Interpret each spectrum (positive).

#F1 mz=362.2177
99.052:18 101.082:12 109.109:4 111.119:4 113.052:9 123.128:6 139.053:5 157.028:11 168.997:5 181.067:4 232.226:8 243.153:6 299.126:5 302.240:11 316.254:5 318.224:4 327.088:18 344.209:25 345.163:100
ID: Composition C17H32NO7+; not identified further. This scan alone may not settle the call. RT 1.3 min.

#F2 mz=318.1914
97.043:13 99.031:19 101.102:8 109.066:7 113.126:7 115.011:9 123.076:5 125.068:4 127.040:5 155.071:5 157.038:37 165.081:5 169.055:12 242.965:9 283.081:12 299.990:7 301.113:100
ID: Composition C15H28NO6+; not identified further. This scan alone may not settle the call. Some main peaks are unassigned, so the spectrum may be mixed. RT 1.3 min.

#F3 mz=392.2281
94.970:12 97.065:92[C6H9O+] 99.044:100[C5H7O2+] 101.060:37[C5H9O2+] 109.064:18[C7H9O+] 111.044:20[C6H7O2+] 111.080:28[C7H11O+] 113.060:79[C6H9O2+] 115.075:55[C6H11O2+] 123.079:31 125.059:22[C7H9O2+] 130.859:11 131.070:29[C6H11O3+] 141.091:29[C8H13O2+] 149.024:28 157.086:22[C8H13O3+] 169.086:16[C9H13O3+] 374.234:16
ID: Ion formula probably C18H34NO8+. (p = 0.64). RT 1.3 min.

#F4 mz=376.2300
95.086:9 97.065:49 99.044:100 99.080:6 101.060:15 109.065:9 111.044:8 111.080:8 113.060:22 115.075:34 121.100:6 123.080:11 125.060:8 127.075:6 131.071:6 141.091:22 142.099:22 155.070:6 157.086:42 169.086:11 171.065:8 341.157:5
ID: Ranked ion formulas (unconfirmed): C16H35NNaO7+ (100% of fragment height). The first would be C16H35NO7 as [M+Na]+. Assuming C16H35NNaO7+: main product ions: 171.065 C8H11O4+, 169.086 C9H13O3+, 157.086 C8H13O3+, 155.070 C8H11O3+, 141.091 C8H13O2+, 131.071 C6H11O3+, 127.075 C7H11O2+, 125.060 C7H9O2+, 123.080 C8H11O+, 121.100 C9H13+, 115.075 C6H11O2+, 113.060 C6H9O2+, 111.080 C7H11O+, 111.044 C6H7O2+, 109.065 C7H9O+, 101.060 C5H9O2+, 99.080 C6H11O+, 99.044 C5H7O2+, 97.065 C6H9O+, 95.086 C7H11+. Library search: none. RT 1.3 min.

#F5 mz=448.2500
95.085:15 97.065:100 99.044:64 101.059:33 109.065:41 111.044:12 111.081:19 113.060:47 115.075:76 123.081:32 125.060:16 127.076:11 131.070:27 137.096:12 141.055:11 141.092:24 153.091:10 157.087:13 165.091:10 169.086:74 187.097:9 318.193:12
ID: By mass alone: 157.087 C8H13O3+, 141.092 C8H13O2+, 141.055 C7H9O3+, 137.096 C9H13O+, 131.070 C6H11O3+, 127.076 C7H11O2+, 125.060 C7H9O2+, 123.081 C8H11O+, 113.060 C6H9O2+, 111.081 C7H11O+, 111.044 C6H7O2+, 109.065 C7H9O+, 95.085 C7H11+. Ranked ion formulas (unconfirmed): C28H34NO4+ (97% of fragment height); C25H38NO4S+ (97% of fragment height). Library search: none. RT 1.4 min.

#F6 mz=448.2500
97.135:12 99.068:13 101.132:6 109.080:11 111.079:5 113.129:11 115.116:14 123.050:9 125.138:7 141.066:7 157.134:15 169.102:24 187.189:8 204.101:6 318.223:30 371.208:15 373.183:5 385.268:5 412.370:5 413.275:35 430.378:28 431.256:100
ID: By mass alone: 169.102 C13H13+, 157.134 C8H17N2O+, 141.066 C6H9N2O2+, 101.132 C7H17+. No confident formula. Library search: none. RT 1.4 min.

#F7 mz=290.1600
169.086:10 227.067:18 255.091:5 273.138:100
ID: Composition C13H24NO6+; not identified further. This scan alone may not settle the call. Some main peaks are unassigned, so the spectrum may be mixed. RT 1.4 min.

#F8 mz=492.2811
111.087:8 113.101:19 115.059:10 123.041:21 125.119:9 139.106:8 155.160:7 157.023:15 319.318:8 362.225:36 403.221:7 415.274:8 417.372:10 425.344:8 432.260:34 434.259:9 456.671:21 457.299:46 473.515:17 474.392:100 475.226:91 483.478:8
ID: Ion formula probably C23H42NO10+. This scan alone may not settle the call. Some main peaks are unassigned, so the spectrum may be mixed. RT 1.4 min.

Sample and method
Mass spectrometer: LTQ Velos ETD
Study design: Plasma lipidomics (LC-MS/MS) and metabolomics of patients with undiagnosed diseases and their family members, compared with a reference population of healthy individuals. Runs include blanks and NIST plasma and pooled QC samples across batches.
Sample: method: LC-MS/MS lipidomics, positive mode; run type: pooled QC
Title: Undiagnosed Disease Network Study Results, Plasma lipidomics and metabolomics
